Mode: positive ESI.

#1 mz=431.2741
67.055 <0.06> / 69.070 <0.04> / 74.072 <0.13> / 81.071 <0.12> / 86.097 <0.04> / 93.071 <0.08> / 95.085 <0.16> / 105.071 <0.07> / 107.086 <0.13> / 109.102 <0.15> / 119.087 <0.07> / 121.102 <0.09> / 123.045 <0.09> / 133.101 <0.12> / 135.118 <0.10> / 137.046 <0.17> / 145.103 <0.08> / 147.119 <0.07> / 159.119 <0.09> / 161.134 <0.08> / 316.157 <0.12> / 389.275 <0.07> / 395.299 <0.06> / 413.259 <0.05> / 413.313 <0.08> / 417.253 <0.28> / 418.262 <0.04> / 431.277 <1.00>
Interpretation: Losses from the precursor: HCl to 395.299. Fragments with one fitting formula: 135.118 C10H15+, 133.101 C10H13+, 121.102 C9H13+, 109.102 C8H13+, 107.086 C8H11+, 105.071 C8H9+, 93.071 C7H9+, 86.097 C5H12N+, 81.071 C6H9+, 74.072 C2H8N3+, 69.070 C5H9+, 67.055 C5H7+. No confident formula. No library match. Eluted at 263 s.

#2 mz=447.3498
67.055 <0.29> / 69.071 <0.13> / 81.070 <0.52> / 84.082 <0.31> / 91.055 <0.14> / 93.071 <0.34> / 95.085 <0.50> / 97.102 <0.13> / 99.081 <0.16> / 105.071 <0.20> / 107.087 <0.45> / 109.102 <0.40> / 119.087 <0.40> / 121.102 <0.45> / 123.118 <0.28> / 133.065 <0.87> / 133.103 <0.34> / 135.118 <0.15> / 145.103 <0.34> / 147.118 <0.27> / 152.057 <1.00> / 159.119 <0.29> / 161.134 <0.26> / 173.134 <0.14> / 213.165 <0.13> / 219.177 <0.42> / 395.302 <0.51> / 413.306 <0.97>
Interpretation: Fragments with one fitting formula: 135.118 C10H15+, 123.118 C9H15+, 121.102 C9H13+, 109.102 C8H13+, 107.087 C8H11+, 105.071 C8H9+, 97.102 C7H13+, 93.071 C7H9+, 91.055 C7H7+, 84.082 C5H10N+, 81.070 C6H9+, 69.071 C5H9+, 67.055 C5H7+. No confident formula. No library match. Eluted at 264 s.

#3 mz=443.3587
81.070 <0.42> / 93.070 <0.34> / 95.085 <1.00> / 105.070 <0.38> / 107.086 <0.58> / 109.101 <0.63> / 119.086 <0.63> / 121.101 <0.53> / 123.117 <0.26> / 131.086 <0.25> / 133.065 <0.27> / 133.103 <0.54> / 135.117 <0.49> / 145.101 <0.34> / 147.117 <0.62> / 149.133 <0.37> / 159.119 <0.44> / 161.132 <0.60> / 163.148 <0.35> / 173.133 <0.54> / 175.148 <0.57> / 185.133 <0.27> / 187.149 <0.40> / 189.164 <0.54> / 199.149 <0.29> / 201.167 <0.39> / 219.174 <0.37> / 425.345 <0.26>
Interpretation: Fragments with one fitting formula: 149.133 C11H17+, 135.117 C10H15+, 131.086 C10H11+, 123.117 C9H15+, 121.101 C9H13+, 119.086 C9H11+, 109.101 C8H13+, 107.086 C8H11+, 105.070 C8H9+, 93.070 C7H9+, 81.070 C6H9+. Ranked ion formulas (unconfirmed): C23H47N4O4+, score 0.18; C26H51O3S+, score 0.13. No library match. Eluted at 265 s.

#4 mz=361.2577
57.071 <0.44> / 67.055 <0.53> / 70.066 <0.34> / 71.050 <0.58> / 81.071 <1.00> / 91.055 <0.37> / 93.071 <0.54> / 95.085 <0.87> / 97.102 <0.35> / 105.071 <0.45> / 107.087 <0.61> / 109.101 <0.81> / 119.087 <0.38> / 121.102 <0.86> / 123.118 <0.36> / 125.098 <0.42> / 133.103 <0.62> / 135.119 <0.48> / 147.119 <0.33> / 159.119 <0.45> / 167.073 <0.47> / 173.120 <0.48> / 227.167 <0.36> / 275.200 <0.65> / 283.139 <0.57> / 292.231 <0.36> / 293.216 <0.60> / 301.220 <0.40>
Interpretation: Fragments with one fitting formula: 125.098 C8H13O+, 123.118 C9H15+, 121.102 C9H13+, 109.101 C8H13+, 107.087 C8H11+, 97.102 C7H13+, 95.085 C7H11+, 93.071 C7H9+, 91.055 C7H7+, 81.071 C6H9+, 70.066 C4H8N+, 67.055 C5H7+, 57.071 C4H9+. No confident formula. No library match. Eluted at 266 s.

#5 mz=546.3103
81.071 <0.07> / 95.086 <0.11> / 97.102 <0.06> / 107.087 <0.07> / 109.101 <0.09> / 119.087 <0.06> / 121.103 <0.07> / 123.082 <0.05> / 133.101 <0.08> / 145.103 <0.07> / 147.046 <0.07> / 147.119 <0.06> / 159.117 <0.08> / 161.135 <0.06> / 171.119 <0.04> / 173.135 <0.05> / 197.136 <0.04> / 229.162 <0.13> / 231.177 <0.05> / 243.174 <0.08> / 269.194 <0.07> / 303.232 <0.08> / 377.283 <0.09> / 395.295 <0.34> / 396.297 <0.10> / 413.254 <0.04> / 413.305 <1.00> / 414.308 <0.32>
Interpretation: Tentative composition C27H48NO8S+. Eluted at 266 s.
Annotated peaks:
  81.071: C6H9+
  95.086: C7H11+
  97.102: C7H13+
  107.087: C8H11+
  109.101: C8H13+
  119.087: C9H11+
  123.082: C8H11O+
  133.101: C10H13+
  145.103: C8H17S+
  159.117: C12H15+
  161.135: C9H21S+
  171.119: C10H19S+
  173.135: C10H21S+
  197.136: C12H21S+
  229.162: C13H25OS+
  231.177: C13H27OS+
  243.174: C17H23O+
  269.194: C16H29OS+
  303.232: C20H31O2+
  395.295: C24H43O2S+
  413.305: C24H45O3S+

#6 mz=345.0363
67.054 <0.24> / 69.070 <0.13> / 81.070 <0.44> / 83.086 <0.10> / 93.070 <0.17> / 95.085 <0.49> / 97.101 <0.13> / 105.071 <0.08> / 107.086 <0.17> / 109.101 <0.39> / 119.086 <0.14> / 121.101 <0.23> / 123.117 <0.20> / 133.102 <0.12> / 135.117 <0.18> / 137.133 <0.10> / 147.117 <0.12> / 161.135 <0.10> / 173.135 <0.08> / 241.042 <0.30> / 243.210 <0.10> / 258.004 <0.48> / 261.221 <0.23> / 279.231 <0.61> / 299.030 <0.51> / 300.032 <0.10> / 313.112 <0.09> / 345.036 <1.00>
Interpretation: Ion C16H13N2O3S2+, likely [M+H]+ of C16H12N2O3S2; structure open. Eluted at 267 s.

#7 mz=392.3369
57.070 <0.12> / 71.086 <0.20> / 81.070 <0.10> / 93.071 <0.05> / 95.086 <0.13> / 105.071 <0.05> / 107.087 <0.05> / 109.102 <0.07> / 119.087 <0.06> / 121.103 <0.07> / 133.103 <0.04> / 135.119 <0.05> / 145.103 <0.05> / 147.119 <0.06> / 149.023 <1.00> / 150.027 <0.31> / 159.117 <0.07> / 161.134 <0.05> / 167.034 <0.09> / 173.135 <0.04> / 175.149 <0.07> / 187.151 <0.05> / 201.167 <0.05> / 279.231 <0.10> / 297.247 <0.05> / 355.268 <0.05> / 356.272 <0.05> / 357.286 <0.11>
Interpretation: Fragments with one fitting formula: 121.103 C9H13+, 109.102 C8H13+, 107.087 C8H11+, 95.086 C7H11+, 93.071 C7H9+, 81.070 C6H9+, 71.086 C5H11+, 57.070 C4H9+. No confident formula. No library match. Eluted at 269 s.

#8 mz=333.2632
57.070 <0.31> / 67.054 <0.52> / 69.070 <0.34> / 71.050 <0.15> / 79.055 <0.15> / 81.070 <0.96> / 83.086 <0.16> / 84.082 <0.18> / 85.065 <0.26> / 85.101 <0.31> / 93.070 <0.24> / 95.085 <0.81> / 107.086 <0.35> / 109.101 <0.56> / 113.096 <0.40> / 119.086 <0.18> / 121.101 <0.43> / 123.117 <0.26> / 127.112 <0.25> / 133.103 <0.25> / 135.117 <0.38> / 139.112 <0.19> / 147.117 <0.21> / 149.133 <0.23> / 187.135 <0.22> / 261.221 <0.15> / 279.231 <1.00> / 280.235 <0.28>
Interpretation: Losses from the precursor: 3 H2O to 279.231. Fragments with one fitting formula: 149.133 C11H17+, 147.117 C11H15+, 123.117 C9H15+, 121.101 C9H13+, 119.086 C9H11+, 109.101 C8H13+, 107.086 C8H11+, 95.085 C7H11+, 85.101 C6H13+, 84.082 C5H10N+, 83.086 C6H11+, 81.070 C6H9+, 79.055 C6H7+, 69.070 C5H9+, 67.054 C5H7+, 57.070 C4H9+. No confident formula. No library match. Eluted at 269 s.

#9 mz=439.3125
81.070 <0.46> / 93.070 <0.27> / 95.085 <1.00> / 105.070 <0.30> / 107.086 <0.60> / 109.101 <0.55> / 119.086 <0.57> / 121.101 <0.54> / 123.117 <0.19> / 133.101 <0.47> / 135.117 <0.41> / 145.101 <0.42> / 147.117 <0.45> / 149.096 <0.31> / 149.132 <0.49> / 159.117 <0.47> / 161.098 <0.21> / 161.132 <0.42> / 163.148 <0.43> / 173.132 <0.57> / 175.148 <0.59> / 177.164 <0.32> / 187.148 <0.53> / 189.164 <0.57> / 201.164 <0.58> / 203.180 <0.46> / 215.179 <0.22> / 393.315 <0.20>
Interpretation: Fragments with one fitting formula: 159.117 C12H15+, 149.132 C11H17+, 147.117 C11H15+, 145.101 C11H13+, 135.117 C10H15+, 133.101 C10H13+, 123.117 C9H15+, 121.101 C9H13+, 119.086 C9H11+, 109.101 C8H13+, 107.086 C8H11+, 105.070 C8H9+, 95.085 C7H11+, 93.070 C7H9+, 81.070 C6H9+. No confident formula. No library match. Eluted at 270 s.

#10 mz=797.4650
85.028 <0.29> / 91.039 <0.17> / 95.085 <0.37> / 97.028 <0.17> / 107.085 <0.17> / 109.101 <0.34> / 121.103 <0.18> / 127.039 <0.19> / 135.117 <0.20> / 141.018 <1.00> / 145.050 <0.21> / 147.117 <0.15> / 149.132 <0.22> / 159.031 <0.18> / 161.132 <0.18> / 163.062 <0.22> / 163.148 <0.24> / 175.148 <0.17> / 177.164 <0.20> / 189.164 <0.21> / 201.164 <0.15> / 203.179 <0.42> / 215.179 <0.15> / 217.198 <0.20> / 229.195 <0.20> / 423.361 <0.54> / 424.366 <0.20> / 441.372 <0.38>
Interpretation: [M+H]+ of C42H68O14; a weak lead is Soyasaponin III, CC1(C)CC(O)C2(C)CCC3(C)C(=CCC4C5(C)CCC(OC6OC(C(=O)O)C(O)C(O)C6OC6OC(CO)C(O)C(O)C6O)C(C)(CO)C5CCC43C)C2C1 or something close to it. Eluted at 270 s.
Ranked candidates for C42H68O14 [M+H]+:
  Soyasaponin III, CC1(C)CC(O)C2(C)CCC3(C)C(=CCC4C5(C)CCC(OC6OC(C(=O)O)C(O)C(O)C6OC6OC(CO)C(O)C(O)C6O)C(C)(CO)C5CCC43C)C2C1: 0.29
  other: 0.71
Annotated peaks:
  85.028: C4H5O2+
  91.039: C3H7O3+
  95.085: C7H11+
  97.028: C5H5O2+
  107.085: C8H11+
  109.101: C8H13+
  121.103: C9H13+
  127.039: C6H7O3+
  135.117: C10H15+
  141.018: C6H5O4+
  145.050: C6H9O4+
  147.117: C11H15+
  149.132: C11H17+
  161.132: C12H17+
  163.148: C12H19+
  175.148: C13H19+
  177.164: C13H21+
  189.164: C14H21+
  201.164: C15H21+
  203.179: C15H23+
  215.179: C16H23+
  229.195: C17H25+
  423.361: C30H47O+
  441.372: C30H49O2+

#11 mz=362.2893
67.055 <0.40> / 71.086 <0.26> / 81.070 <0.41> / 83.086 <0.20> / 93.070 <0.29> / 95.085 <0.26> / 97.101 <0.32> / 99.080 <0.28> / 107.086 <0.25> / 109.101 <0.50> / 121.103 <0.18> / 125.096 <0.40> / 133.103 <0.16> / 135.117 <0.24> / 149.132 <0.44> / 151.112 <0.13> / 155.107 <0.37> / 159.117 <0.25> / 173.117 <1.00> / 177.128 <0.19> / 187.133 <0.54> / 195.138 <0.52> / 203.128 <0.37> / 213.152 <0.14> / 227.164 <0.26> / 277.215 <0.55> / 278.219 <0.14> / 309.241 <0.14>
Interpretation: Ion C19H40NO5+, likely [M+NH4]+ of C19H36O5; structure open. Eluted at 272 s.
Annotated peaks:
  67.055: C5H7+
  71.086: C5H11+
  81.070: C6H9+
  83.086: C6H11+
  93.070: C7H9+
  95.085: C7H11+
  97.101: C7H13+
  99.080: C6H11O+
  107.086: C8H11+
  109.101: C8H13+
  121.103: C9H13+
  125.096: C8H13O+
  135.117: C10H15+
  149.132: C11H17+
  151.112: C10H15O+
  155.107: C9H15O2+
  159.117: C12H15+
  173.117: C9H17O3+
  177.128: C12H17O+
  187.133: C10H19O3+
  195.138: C12H19O2+
  203.128: C10H19O4+
  277.215: C18H29O2+
  309.241: C19H33O3+

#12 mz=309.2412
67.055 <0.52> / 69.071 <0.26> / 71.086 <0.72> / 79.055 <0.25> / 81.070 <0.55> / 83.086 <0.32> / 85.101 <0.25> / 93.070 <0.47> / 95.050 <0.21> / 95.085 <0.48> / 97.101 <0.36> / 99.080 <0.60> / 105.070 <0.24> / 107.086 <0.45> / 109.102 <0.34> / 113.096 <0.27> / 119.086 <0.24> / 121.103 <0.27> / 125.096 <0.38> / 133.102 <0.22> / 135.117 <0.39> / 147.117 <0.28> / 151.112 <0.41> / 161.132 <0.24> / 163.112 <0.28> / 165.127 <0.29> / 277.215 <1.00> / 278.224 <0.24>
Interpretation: A weak lead: FA 18:3;O methyl ester, C19H32O3, [M+H]+. Eluted at 273 s.
Annotated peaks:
  67.055: C5H7+
  69.071: C5H9+
  71.086: C5H11+
  79.055: C6H7+
  81.070: C6H9+
  83.086: C6H11+
  85.101: C6H13+
  93.070: C7H9+
  95.050: C6H7O+
  95.085: C7H11+
  97.101: C7H13+
  99.080: C6H11O+
  105.070: C8H9+
  107.086: C8H11+
  109.102: C8H13+
  113.096: C7H13O+
  119.086: C9H11+
  121.103: C9H13+
  125.096: C8H13O+
  133.102: C10H13+
  135.117: C10H15+
  147.117: C11H15+
  151.112: C10H15O+
  161.132: C12H17+
  163.112: C11H15O+
  165.127: C11H17O+
  277.215: C18H29O2+

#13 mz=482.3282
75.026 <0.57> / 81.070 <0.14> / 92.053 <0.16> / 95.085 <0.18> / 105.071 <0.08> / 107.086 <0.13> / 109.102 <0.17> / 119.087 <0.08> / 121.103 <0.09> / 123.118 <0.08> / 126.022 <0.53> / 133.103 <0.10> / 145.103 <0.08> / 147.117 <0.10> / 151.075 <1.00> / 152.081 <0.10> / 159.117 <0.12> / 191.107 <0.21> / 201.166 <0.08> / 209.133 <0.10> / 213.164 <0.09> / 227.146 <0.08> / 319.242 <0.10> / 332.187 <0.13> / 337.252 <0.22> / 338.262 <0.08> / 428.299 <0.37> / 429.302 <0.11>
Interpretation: [M+H]+ of C27H47NO4S; a weak lead is CSCCNC(=O)CCC(C)C1CCC2C3C(O)CC4CC(O)CCC4(C)C3CC(O)C12C or something close to it. Eluted at 274 s.
Ranked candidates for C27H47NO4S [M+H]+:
  CSCCNC(=O)CCC(C)C1CCC2C3C(O)CC4CC(O)CCC4(C)C3CC(O)C12C: 0.40
  CSCCNC(=O)CCC(C)C1CCC2C3C(O)C(O)C4CC(O)CCC4(C)C3CCC12C: 0.13
  other: 0.47
Annotated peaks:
  75.026: C3H7S+
  81.070: C6H9+
  92.053: C3H10NS+
  95.085: C7H11+
  105.071: C8H9+
  107.086: C8H11+
  109.102: C8H13+
  119.087: C9H11+
  121.103: C9H13+
  123.118: C9H15+
  126.022: C2H8NO3S+
  145.103: C11H13+
  147.117: C11H15+
  151.075: C9H11O2+
  159.117: C12H15+
  191.107: C12H15O2+
  201.166: C12H25S+
  209.133: C16H17+
  213.164: C16H21+
  227.146: C13H23OS+
  319.242: C24H31+
  332.187: C16H30NO4S+
  337.252: C24H33O+
  428.299: C27H42NOS+

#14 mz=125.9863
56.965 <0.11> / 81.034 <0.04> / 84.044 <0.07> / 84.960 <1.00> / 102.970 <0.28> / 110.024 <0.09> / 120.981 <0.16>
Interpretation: Probably not a sample metabolite as such: calcium adduct ion, CaC3H4NO2+. Eluted at 276 s.

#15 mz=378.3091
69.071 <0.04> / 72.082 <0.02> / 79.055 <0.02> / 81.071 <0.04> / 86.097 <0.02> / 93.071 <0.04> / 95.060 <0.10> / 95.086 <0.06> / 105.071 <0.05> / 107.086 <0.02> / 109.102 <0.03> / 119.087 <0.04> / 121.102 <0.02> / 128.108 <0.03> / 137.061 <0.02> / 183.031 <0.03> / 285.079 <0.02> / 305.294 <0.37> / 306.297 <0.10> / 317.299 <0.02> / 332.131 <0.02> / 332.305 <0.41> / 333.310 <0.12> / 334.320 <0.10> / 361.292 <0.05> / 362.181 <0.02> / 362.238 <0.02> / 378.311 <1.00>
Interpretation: Ion C22H40N3O2+, likely [M+H]+ of C22H39N3O2; structure open. Eluted at 276 s.
Annotated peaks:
  69.071: C5H9+
  72.082: C4H10N+
  79.055: C6H7+
  81.071: C6H9+
  86.097: C5H12N+
  93.071: C7H9+
  95.060: C5H7N2+
  95.086: C7H11+
  105.071: C8H9+
  107.086: C8H11+
  109.102: C8H13+
  119.087: C9H11+
  121.102: C9H13+
  128.108: C7H14NO+
  137.061: C8H9O2+
  305.294: C20H37N2+
  332.305: C21H38N3+
  334.320: C21H40N3+
  378.311: C22H40N3O2+ precursor

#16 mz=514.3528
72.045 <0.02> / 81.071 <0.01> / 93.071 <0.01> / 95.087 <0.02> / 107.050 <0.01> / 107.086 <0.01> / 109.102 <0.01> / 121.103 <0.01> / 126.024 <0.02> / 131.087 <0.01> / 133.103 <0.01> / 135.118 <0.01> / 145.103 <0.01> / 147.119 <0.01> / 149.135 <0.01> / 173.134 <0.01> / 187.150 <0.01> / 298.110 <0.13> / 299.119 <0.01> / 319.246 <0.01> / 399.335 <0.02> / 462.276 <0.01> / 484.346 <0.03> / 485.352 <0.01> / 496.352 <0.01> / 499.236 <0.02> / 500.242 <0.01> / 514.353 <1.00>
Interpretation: Tentative composition C31H48NO5+. This scan alone may not settle the call. Eluted at 277 s.

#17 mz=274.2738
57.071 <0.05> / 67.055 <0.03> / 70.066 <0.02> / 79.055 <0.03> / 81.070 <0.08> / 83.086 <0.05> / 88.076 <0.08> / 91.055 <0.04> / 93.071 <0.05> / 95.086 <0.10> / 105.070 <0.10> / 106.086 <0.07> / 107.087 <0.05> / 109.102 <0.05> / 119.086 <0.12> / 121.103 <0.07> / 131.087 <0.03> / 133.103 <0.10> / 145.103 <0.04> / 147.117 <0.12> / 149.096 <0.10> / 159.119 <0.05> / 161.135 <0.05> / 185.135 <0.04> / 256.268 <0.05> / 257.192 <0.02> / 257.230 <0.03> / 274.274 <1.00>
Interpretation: Tentative composition C16H36NO2+. Eluted at 278 s.

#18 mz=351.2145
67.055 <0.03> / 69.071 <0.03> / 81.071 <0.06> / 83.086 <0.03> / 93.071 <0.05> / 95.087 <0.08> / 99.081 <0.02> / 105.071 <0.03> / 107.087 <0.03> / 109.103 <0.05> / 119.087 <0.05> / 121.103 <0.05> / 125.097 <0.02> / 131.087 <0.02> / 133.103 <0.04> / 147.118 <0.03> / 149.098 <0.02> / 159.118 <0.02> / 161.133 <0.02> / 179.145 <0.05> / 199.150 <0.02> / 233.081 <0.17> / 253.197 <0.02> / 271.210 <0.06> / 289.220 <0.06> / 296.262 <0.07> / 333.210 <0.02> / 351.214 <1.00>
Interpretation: Fragments with one fitting formula: 161.133 C12H17+, 125.097 C8H13O+, 121.103 C9H13+, 109.103 C8H13+, 107.087 C8H11+, 105.071 C8H9+, 95.087 C7H11+, 93.071 C7H9+, 83.086 C6H11+, 81.071 C6H9+, 69.071 C5H9+, 67.055 C5H7+. No confident formula. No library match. Eluted at 278 s.

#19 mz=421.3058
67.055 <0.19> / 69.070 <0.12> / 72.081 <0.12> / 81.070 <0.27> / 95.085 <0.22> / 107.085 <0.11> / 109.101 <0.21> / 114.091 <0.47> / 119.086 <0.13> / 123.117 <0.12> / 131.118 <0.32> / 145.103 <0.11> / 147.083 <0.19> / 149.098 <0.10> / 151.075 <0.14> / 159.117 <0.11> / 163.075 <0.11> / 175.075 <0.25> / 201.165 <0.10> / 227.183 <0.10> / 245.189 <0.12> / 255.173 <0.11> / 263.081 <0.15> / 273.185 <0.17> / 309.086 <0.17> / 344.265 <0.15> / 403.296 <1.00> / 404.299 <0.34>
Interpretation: Ion C24H41N2O4+, likely [M+H]+ of C24H40N2O4; structure open. This scan alone may not settle the call. Eluted at 279 s.
Annotated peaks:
  67.055: C5H7+
  69.070: C5H9+
  72.081: C4H10N+
  81.070: C6H9+
  95.085: C7H11+
  107.085: C8H11+
  109.101: C8H13+
  114.091: C6H12NO+
  119.086: C9H11+
  123.117: C9H15+
  131.118: C6H15N2O+
  151.075: C9H11O2+
  159.117: C12H15+
  163.075: C10H11O2+
  175.075: C11H11O2+
  201.165: C15H21+
  245.189: C17H25O+
  273.185: C18H25O2+
  403.296: C24H39N2O3+

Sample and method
Organism or sample type: Mus musculus
Instrument: Q-Exactive
Preparation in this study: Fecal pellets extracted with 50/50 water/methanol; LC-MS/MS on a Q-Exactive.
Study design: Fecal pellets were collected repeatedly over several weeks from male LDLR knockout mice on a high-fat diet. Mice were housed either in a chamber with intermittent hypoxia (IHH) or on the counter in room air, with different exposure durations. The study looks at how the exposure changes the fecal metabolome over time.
Medium: high-fat diet
Dose: 4 weeks
Material: feces
Setting: In chamber
Time: collection 1
Extract: 50/50 water/methanol
Genotype: LDLR knockout
Latitude and longitude as deposited: 32.84 N, 117.26 W
Cage: 10
Treatment: intermittent hypoxia (IHH)
Title: Mouse Fecal Metabolites
